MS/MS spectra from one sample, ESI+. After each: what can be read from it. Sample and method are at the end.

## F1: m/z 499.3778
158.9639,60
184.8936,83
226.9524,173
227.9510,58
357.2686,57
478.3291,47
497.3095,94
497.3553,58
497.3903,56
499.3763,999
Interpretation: Best ion formula, uncertain: C30H52NaO4+. This scan alone may not settle the call. Observed at 470 s.

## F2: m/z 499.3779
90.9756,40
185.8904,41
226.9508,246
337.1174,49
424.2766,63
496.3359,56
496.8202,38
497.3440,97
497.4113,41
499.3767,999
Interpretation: Best ion formula, uncertain: C32H51O4+. This scan alone may not settle the call. Observed at 471 s.

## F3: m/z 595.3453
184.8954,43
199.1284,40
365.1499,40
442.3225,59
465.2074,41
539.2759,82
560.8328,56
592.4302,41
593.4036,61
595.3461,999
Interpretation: Best ion formula, uncertain: C30H52NaO10+. This ion alone may not settle the call. Observed at 471 s.

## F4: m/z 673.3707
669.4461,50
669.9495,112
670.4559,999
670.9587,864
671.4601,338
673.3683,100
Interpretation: Best ion formula, uncertain: C39H54NaO8+. This ion alone may not settle the call. Some main peaks are unassigned, so the spectrum may be mixed. Observed at 472 s.

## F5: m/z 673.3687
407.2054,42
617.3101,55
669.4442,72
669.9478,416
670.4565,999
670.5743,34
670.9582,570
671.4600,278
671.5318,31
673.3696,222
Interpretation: Best ion formula, uncertain: C39H54NaO8+. This ion alone may not settle the call. Some main peaks are unassigned, so the spectrum may be mixed. Observed at 474 s.

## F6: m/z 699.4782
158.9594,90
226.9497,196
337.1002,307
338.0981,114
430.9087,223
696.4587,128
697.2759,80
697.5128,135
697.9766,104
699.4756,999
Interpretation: Best ion formula, uncertain: C40H68NaO8+. This ion alone may not settle the call. Observed at 475 s.

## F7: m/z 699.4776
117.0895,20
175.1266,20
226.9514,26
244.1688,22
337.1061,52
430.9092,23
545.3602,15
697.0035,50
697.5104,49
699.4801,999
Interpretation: Best ion formula, uncertain: C40H68NaO8+. This ion alone may not settle the call. Observed at 477 s.

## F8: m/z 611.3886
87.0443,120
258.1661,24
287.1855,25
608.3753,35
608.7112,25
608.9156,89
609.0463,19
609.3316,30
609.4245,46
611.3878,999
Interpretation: By mass alone: 87.0443 C4H7O2+. Observed at 478 s.

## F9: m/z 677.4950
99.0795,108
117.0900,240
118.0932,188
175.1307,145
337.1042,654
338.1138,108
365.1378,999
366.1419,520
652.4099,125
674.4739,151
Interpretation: Best ion formula, uncertain: C40H69O8+. This scan alone may not settle the call. Observed at 480 s.

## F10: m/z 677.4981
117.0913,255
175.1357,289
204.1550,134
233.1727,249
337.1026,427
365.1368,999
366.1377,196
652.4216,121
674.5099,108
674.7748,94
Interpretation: Best ion formula, uncertain: C40H69O8+. This scan alone may not settle the call. Observed at 481 s.

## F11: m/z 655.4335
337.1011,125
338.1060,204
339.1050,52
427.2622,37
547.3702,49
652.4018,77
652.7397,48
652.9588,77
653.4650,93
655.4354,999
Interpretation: Unknown. Observed at 482 s.

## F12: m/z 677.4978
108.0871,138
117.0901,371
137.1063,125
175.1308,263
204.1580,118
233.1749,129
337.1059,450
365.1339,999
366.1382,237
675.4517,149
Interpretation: Best ion formula, uncertain: C40H69O8+. This scan alone may not settle the call. Observed at 482 s.

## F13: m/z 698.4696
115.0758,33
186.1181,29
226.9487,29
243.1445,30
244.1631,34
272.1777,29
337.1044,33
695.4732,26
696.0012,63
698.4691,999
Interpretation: By mass alone: 115.0758 C6H11O2+. Observed at 485 s.

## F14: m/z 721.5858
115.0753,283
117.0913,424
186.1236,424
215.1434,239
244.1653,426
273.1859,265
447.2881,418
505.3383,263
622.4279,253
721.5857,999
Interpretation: By mass alone: 117.0913 C6H13O2+, 115.0753 C6H11O2+. Observed at 492 s.

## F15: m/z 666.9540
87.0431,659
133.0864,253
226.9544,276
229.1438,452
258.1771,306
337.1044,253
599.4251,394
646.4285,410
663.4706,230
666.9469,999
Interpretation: By mass alone: 133.0864 C6H13O3+, 87.0431 C4H7O2+. Observed at 497 s.

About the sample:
Organism or sample type: Homo sapiens
Instrument: maXis
Preparation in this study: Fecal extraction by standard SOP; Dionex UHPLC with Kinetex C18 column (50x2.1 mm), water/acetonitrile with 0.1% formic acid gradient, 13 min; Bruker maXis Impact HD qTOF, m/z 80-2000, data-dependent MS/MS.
Material: feces
Project: Danone fermentation study
Keywords: fecal, fermentation, fermented foods
